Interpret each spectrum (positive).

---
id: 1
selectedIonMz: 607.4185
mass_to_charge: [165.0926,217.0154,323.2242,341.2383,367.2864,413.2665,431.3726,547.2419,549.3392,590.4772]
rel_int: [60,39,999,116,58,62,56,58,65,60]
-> Ion formula probably C35H59O8+. This ion alone may not settle the call. Elutes at 197 s.
Peak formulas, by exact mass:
323.2242 C19H31O4+
367.2864 C22H39O4+
431.3726 C25H51O5+ loss of C10H8O3
549.3392 C31H49O8+ loss of C4H10

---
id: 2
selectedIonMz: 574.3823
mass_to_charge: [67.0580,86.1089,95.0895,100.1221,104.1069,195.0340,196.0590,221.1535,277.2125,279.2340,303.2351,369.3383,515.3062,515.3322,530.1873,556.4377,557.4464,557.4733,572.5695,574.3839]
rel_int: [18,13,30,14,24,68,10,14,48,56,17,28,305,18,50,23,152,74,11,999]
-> Ion formula C28H58NNaO7P+; adduct and structure open. This ion alone may not settle the call. Elutes at 204 s.

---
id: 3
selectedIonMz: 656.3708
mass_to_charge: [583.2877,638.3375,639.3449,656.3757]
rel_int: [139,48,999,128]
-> Formula candidates: C44H50NO4+ 0.43; C41H51FNO5+ 0.11. Neutral losses: NH3 to 639.3449. Elutes at 210 s.

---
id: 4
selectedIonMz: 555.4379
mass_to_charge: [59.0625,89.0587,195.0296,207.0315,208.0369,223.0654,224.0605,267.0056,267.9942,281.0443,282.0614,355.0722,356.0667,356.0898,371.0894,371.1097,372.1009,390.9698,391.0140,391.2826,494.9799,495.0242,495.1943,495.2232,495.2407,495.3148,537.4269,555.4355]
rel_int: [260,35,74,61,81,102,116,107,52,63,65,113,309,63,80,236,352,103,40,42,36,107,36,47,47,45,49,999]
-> Neutral losses: H2O to 537.4269. Fragments with one fitting formula: 89.0587 C4H9O2+. Elutes at 219 s.

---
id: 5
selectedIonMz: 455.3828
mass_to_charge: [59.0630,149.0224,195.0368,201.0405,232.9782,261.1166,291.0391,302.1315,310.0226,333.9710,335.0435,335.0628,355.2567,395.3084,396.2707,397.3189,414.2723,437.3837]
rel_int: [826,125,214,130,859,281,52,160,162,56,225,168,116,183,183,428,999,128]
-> Ion formula probably C26H51N2O4+. This ion alone may not settle the call. Elutes at 225 s.

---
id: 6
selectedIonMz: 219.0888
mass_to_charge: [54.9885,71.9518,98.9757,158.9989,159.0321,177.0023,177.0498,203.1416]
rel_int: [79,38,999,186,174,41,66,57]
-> Likely metal adduct ion. Elutes at 231 s.

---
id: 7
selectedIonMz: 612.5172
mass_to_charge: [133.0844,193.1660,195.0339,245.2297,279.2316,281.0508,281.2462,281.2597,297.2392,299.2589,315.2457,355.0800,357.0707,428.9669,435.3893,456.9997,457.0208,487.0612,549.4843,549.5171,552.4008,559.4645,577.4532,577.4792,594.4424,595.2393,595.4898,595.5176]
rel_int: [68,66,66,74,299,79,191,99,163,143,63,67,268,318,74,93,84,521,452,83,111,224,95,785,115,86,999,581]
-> Neutral losses: NH3 to 595.4898, H2O + NH3 to 577.4792. Elutes at 232 s.

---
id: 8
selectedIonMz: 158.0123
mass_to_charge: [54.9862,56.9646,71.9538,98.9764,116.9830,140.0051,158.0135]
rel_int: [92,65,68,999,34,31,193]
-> Likely inorganic or metal-containing ion. Elutes at 242 s.

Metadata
Organism: Homo sapiens
Run details: clinical group: treatment-resistant depression; time: baseline before first ECT; method: QTOF positive mode; treatment: electroconvulsive therapy; material: blood plasma
Title: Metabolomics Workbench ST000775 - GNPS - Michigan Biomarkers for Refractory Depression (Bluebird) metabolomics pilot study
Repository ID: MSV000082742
